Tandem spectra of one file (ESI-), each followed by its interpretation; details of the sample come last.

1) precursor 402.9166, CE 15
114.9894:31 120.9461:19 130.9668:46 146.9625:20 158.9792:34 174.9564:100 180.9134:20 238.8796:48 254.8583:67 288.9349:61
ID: Reads as inorganic or metal-containing ion. This scan alone may not settle the call. Estimated probability 0.78. It comes off at 0.6 min.

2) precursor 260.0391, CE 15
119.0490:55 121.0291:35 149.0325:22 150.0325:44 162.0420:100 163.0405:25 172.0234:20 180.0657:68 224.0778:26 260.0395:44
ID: Candidate ion formulas, none certain: C9H10NO8-, score 0.32. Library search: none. It comes off at 1.4 min.

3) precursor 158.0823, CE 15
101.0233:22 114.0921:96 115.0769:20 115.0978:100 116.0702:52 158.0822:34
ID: C7H12NO3-; most likely C7H13NO3 as [M-H]-. No structure assigned. It comes off at 1.9 min.

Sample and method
Mass spectrometer: Waters SYNAPT G2-S
